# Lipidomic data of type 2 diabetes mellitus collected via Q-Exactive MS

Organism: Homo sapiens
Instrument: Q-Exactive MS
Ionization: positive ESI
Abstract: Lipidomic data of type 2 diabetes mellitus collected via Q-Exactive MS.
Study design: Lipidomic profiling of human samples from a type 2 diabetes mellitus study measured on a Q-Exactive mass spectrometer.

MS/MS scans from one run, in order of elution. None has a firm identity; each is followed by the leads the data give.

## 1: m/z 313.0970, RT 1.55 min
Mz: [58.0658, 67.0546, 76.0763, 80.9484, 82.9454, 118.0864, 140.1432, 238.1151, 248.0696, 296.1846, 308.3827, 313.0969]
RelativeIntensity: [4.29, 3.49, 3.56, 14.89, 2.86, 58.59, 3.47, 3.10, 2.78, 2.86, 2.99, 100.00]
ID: Small ions: 118.0864 C5H12NO2+, 76.0763 C3H10NO+, 67.0546 C5H7+, 58.0658 C3H8N+. Candidate ion formulas, none certain: C20H13N2O2+ 0.44.

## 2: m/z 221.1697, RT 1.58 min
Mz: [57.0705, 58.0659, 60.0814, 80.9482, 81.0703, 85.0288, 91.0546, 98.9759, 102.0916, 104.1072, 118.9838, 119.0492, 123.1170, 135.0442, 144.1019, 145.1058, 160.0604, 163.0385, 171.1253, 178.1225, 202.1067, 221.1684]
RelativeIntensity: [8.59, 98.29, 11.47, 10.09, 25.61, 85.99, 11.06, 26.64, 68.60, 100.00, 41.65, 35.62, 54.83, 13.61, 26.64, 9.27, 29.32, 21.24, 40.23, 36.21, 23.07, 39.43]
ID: Small ions: 104.1072 C5H14NO+, 102.0916 C5H12NO+, 60.0814 C3H10N+, 57.0705 C4H9+. Commonly read as 104.1072 (choline), though other structures fit.

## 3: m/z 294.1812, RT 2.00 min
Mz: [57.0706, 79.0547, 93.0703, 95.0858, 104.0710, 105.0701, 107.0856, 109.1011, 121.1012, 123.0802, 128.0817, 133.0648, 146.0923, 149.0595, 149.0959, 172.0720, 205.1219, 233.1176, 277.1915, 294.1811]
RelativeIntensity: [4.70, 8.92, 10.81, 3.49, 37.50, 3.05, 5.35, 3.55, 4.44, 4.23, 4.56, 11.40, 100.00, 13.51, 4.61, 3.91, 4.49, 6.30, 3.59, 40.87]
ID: Tentative composition C15H24N3O3+.
Annotated peaks: 57.0706: C4H9+; 79.0547: C6H7+; 93.0703: C7H9+; 104.0710: C4H10NO2+; 107.0856: C8H11+; 121.1012: C9H13+; 123.0802: C8H11O+; 128.0817: C5H10N3O+; 133.0648: C9H9O+; 146.0923: C5H12N3O2+; 149.0595: C9H9O2+; 149.0959: C10H13O+; 233.1176: C14H17O3+; 294.1811: C15H24N3O3+ (precursor)

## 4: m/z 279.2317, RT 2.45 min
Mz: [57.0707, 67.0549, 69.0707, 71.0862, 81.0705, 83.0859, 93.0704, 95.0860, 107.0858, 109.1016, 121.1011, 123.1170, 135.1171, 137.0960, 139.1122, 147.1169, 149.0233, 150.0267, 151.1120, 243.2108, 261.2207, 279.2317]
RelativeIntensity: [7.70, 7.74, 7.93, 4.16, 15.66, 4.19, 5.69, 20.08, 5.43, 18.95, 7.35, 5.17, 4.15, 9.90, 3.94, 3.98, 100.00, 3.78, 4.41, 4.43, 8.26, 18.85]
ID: Ion formula C18H31O2+; adduct and structure open. This ion alone may not settle the call. Some main peaks are unassigned, so the spectrum may be mixed.

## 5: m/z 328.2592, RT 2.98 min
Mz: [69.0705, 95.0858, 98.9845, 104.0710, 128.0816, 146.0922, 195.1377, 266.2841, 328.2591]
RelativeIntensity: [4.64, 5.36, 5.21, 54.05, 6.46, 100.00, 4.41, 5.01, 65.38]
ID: Small ions: 104.0710 C4H10NO2+, 95.0858 C7H11+.

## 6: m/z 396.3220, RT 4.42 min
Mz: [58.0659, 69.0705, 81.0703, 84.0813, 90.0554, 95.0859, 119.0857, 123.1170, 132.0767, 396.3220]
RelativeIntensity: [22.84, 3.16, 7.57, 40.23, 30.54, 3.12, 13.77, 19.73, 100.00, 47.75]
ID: Candidate ion formulas, none certain: C22H42N3O3+ 0.58. If right, neutral C22H41N3O3, [M+H]+. Assuming C22H42N3O3+: peaks explained: 132.0767 C4H10N3O2+, 123.1170 C9H15+, 119.0857 C9H11+, 90.0554 C3H8NO2+, 84.0813 C5H10N+, 81.0703 C6H9+, 58.0659 C3H8N+.

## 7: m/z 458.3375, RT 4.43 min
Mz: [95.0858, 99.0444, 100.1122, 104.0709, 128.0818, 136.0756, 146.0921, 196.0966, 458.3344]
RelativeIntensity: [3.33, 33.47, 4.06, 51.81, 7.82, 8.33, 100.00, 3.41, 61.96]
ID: Small ions: 136.0756 C8H10NO+, 128.0818 C5H10N3O+, 104.0709 C4H10NO2+, 99.0444 C5H7O2+.

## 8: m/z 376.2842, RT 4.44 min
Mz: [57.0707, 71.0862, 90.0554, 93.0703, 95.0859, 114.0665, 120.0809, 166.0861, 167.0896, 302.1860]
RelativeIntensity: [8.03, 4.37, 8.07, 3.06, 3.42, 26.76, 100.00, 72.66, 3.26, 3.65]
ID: Tentatively N-Tetradecanoylphenylalanine, CCCCCCCCCCCCCC(=O)NC(Cc1ccccc1)C(=O)O or a related isomer (C23H37NO3, [M+H]+). Likely class: Carboxylic acids and derivatives.
Annotated peaks: 57.0707: C4H9+; 71.0862: C5H11+; 90.0554: C3H8NO2+; 120.0809: C8H10N+; 166.0861: C9H12NO2+
Ranked candidates for C23H37NO3 [M+H]+: N-Tetradecanoylphenylalanine, CCCCCCCCCCCCCC(=O)NC(Cc1ccccc1)C(=O)O (0.50); other (0.50)

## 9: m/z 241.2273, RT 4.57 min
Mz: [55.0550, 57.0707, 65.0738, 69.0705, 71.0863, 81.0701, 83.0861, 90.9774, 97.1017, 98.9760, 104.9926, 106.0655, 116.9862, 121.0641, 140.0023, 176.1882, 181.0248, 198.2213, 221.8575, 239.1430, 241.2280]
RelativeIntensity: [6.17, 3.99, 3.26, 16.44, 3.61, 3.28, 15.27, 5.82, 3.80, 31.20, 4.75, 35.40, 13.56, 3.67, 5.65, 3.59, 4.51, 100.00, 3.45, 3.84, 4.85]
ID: Tentative composition C14H29N2O+.
Annotated peaks: 55.0550: C4H7+; 69.0705: C5H9+; 83.0861: C6H11+; 106.0655: C7H8N+; 198.2213: C13H28N+; 241.2280: C14H29N2O+ (precursor)

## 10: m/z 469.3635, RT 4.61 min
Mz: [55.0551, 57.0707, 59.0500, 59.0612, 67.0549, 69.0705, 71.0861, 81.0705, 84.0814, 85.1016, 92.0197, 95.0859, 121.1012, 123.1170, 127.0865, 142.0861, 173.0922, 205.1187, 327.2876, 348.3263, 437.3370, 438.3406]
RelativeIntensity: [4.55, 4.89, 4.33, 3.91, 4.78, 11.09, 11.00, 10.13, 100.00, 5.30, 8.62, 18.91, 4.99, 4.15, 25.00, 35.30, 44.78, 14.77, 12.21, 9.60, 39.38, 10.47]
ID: Tentative composition C26H49N2O5+.
Annotated peaks: 55.0551: C4H7+; 57.0707: C4H9+; 59.0500: C3H7O+; 67.0549: C5H7+; 69.0705: C5H9+; 71.0861: C5H11+; 81.0705: C6H9+; 84.0814: C5H10N+; 85.1016: C6H13+; 95.0859: C7H11+; 121.1012: C9H13+; 123.1170: C9H15+; 127.0865: C6H11N2O+; 142.0861: C7H12NO2+; 173.0922: C7H13N2O3+; 205.1187: C8H17N2O4+; 348.3263: C23H42NO+

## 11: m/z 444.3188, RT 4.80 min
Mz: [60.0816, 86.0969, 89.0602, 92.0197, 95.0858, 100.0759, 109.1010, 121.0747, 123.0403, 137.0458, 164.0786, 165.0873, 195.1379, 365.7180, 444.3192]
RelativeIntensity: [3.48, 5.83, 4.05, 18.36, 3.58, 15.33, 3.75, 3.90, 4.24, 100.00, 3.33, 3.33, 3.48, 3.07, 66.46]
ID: Tentatively 3-(1H-imidazol-5-yl)-2-(octadecanoylamino)propanoic acid, CCCCCCCCCCCCCCCCCC(=O)NC(Cc1cnc[nH]1)C(=O)O or a related isomer (C24H43N3O3, [M+Na]+). Likely class: Carboxylic acids and derivatives. This ion alone may not settle the call.
Annotated peaks: 86.0969: C5H12N+; 100.0759: C5H10NO+; 444.3192: C24H43N3NaO3+ (precursor)

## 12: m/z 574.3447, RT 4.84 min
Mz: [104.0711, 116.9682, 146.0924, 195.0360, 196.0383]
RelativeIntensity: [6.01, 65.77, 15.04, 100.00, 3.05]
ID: Small ions: 146.0924 C5H12N3O2+, 104.0711 C4H10NO2+.

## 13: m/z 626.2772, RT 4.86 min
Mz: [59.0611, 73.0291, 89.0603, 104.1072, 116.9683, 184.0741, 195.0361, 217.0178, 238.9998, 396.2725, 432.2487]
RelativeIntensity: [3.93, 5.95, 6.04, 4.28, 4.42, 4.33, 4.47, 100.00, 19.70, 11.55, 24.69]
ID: Small ions: 89.0603 C4H9O2+, 73.0291 C3H5O2+.

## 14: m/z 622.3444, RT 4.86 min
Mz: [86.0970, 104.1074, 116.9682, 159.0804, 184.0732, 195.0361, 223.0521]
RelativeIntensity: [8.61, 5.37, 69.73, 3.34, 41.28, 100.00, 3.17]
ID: Small ions: 104.1074 C5H14NO+, 86.0970 C5H12N+.

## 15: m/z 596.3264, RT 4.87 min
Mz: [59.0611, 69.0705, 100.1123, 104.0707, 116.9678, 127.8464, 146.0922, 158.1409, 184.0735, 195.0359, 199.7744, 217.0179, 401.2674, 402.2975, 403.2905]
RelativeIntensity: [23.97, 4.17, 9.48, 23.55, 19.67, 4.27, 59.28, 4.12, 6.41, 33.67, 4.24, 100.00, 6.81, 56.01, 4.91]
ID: Small ions: 104.0707 C4H10NO2+, 100.1123 C6H14N+, 59.0611 C2H7N2+.

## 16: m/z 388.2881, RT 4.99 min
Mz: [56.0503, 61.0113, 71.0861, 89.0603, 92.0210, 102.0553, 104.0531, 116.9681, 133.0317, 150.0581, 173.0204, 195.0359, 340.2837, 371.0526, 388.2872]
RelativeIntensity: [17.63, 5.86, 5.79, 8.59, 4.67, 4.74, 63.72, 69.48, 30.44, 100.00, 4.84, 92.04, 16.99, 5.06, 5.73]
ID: Tentatively Met-C16:0, CCCCCCCCCCCCCCCC(=O)NC(CCSC)C(=O)O or a related isomer (C21H41NO3S, [M+H]+). Likely class: Carboxylic acids and derivatives.
Annotated peaks: 56.0503: C3H6N+; 61.0113: C2H5S+; 71.0861: C5H11+; 102.0553: C4H8NO2+; 104.0531: C4H10NS+; 133.0317: C5H9O2S+; 150.0581: C5H12NO2S+; 388.2872: C21H42NO3S+ (precursor)
Ranked candidates for C21H41NO3S [M+H]+: Met-C16:0, CCCCCCCCCCCCCCCC(=O)NC(CCSC)C(=O)O (0.58); other (0.42)

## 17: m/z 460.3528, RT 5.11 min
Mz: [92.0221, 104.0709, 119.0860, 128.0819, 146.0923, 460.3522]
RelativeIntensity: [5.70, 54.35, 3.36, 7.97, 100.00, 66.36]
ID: Tentative composition C27H46N3O3+. This ion alone may not settle the call.
Annotated peaks: 104.0709: C4H10NO2+; 128.0819: C5H10N3O+; 146.0923: C5H12N3O2+; 460.3522: C27H46N3O3+ (precursor)

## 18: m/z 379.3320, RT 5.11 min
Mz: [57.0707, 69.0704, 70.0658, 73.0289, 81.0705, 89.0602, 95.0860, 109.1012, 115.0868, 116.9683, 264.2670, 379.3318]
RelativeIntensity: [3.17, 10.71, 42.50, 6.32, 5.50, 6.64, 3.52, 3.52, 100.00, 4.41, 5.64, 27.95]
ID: Tentative composition C23H43N2O2+. Likely class: Carboxylic acids and derivatives.
Annotated peaks: 69.0704: C5H9+; 70.0658: C4H8N+; 73.0289: C3H5O2+; 81.0705: C6H9+; 115.0868: C5H11N2O+; 379.3318: C23H43N2O2+ (precursor)

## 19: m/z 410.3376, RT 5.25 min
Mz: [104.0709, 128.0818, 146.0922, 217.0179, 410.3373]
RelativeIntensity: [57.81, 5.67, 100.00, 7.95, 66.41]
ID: Small ions: 128.0818 C5H10N3O+, 104.0709 C4H10NO2+.

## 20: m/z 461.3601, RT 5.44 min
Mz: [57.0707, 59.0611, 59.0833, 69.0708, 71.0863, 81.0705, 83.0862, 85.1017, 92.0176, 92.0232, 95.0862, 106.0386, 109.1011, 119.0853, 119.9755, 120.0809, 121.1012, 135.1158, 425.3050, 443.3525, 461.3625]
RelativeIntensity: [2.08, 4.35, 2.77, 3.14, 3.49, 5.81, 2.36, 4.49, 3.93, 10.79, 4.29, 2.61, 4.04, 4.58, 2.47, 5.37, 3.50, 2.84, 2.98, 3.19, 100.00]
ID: Small ions: 121.1012 C9H13+, 120.0809 C8H10N+, 109.1011 C8H13+, 95.0862 C7H11+, 85.1017 C6H13+, 83.0862 C6H11+, 81.0705 C6H9+, 59.0611 C2H7N2+. Commonly read as 120.0809 (phenylalanine immonium), though other structures fit.

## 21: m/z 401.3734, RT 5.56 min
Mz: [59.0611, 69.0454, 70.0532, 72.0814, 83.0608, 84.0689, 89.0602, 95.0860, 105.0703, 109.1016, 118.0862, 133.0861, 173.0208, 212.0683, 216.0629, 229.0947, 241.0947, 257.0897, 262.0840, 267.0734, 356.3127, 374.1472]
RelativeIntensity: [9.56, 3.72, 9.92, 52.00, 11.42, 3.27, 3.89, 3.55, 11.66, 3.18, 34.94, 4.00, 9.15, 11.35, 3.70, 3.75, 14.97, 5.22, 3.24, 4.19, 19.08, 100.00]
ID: Small ions: 118.0862 C5H12NO2+, 105.0703 C8H9+, 83.0608 C4H7N2+, 72.0814 C4H10N+, 59.0611 C2H7N2+.

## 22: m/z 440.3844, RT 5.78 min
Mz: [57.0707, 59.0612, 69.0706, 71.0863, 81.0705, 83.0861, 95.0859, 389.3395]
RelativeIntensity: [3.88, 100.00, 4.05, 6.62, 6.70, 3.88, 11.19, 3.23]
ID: Small ions: 95.0859 C7H11+, 81.0705 C6H9+.
